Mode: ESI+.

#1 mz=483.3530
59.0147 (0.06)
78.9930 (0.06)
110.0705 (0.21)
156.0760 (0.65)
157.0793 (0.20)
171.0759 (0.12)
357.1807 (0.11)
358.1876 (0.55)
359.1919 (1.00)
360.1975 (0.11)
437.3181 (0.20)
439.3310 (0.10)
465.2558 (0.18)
Best ion formula, uncertain: C24H51O9+. A better scan would help confirm this. RT 7.1 min.

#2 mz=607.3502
357.1796 (0.40) "C20H25N2O4+"
358.1873 (1.00) "C20H26N2O4+•"
359.1876 (0.04)
482.2630 (0.29) "C27H36N3O5+ loss of C7H11NO"
483.2706 (0.14)
484.2783 (0.03)
607.3470 (0.15) "precursor"
Best ion formula, uncertain: C34H47N4O6+. (p = 0.69). RT 7.1 min.
Candidates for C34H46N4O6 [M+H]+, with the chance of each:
  CCC1=C(C)C(Cc2[nH]c(C=C3N=C(CC4NC(=O)C(C)C4CC)C(C)=C3CCC(=O)O)c(CCC(=O)OC)c2C)NC1=O (in silico), p=0.14
  CCC1=C(C)C(Cc2[nH]c(C=C3N=C(CC4NC(=O)C(C)C4CC)C(C)=C3CCC(=O)OC)c(CCC(=O)O)c2C)NC1=O (in silico), p=0.03
  something else, p=0.83

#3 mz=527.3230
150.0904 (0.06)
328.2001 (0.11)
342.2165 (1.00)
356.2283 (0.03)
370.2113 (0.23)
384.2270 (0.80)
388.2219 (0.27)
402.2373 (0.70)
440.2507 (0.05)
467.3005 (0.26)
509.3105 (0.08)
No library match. Ranked ion formulas (unconfirmed): C29H43N4O5+ (81% of fragment height). Losses from the precursor: C2H4O2 to 467.3005. Small ions: 150.0904 C9H12NO+. RT 7.1 min.

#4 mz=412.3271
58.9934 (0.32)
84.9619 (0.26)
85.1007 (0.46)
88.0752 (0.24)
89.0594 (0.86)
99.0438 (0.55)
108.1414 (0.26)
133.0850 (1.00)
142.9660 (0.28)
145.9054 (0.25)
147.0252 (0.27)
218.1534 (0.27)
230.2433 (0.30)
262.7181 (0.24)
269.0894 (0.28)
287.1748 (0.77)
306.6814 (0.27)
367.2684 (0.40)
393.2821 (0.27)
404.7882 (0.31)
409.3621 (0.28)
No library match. No confident formula. Losses from the precursor: C2H7N to 367.2684. Small ions: 133.0850 C6H13O3+, 99.0438 C5H7O2+, 89.0594 C4H9O2+, 88.0752 C4H10NO+, 85.1007 C6H13+. RT 7.2 min.

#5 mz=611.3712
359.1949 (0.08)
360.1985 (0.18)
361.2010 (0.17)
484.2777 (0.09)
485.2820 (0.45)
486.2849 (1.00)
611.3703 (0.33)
Best ion formula, uncertain: C35H56KO6+. This ion alone may not settle the call. Much of the strong signal is not assigned to this ion. RT 7.3 min.

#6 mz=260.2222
70.0647 (0.04)
88.0752 (0.76) "C4H10NO+ loss of C10H20O2"
89.0784 (0.02)
106.0857 (1.00) "C4H12NO2+ (*N(CCO)CCO)"
107.0890 (0.03)
199.1688 (0.56) "C12H23O2+ loss of C2H7NO"
200.1722 (0.05)
242.2110 (0.05) "C14H28NO2+ loss of H2O"
260.2215 (0.28) "precursor"
[M+H]+ of C14H29NO3, probably N,N-bis(2-hydroxyethyl)decanamide, CCCCCCCCCC(=O)N(CCO)CCO. Class: Fatty Acyls. (p = 0.77). RT 7.3 min.
Candidates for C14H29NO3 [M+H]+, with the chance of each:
  N,N-bis(2-hydroxyethyl)decanamide, CCCCCCCCCC(=O)N(CCO)CCO, p=0.77
  something else, p=0.23

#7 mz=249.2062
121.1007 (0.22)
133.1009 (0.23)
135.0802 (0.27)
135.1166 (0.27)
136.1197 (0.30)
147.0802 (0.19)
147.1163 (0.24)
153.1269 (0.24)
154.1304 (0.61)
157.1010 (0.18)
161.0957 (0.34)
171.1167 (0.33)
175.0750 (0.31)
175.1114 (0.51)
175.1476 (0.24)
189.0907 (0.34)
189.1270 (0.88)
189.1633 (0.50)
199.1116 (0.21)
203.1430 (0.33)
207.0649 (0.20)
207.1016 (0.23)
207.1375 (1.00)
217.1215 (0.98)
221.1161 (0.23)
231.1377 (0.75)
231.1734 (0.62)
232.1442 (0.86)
Best ion formula, uncertain: C13H29O4+. This spectrum alone may not be enough to confirm it. RT 7.3 min.

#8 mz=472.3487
69.0695 (0.03)
73.0646 (0.04)
85.1007 (0.36) "C6H13+"
87.0435 (0.04)
89.0592 (1.00) "C4H9O2+"
107.0701 (0.08) "C4H11O3+"
117.0907 (0.08) "C6H13O2+"
119.0237 (0.02)
129.1271 (0.08) "C8H17O+"
131.0697 (0.03)
133.0854 (0.80) "C6H13O3+"
173.1531 (0.16) "C10H21O2+"
177.1115 (0.22) "C8H17O4+"
191.8318 (0.02)
217.1787 (0.05) "C12H25O3+"
239.1465 (0.03)
304.8550 (0.02)
433.2480 (0.03)
[M+NH4]+ of C22H46O9; best candidate, uncertain: CCCCCCOCCOCCOCCOCCOCCOCCOCCOCCO. (p = 0.59). RT 7.3 min.
Candidates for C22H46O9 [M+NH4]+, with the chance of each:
  CCCCCCOCCOCCOCCOCCOCCOCCOCCOCCO, p=0.59
  CCC(C)CCOCCOCCOCCOCCOCCOCCOCCOCCO, p=0.08
  something else, p=0.33

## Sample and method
Source given for the study: environmental samples
MS platform: LTQ Orbitrap Elite
Run details: setting: river water (Tijuana River); latitude and longitude as deposited: 32.55 N, 117.08 W; extract: PPL solid-phase extraction; method: LC-MS/MS positive mode, LTQ Orbitrap Elite; site: Tijuana River; material: seawater or river water
Project: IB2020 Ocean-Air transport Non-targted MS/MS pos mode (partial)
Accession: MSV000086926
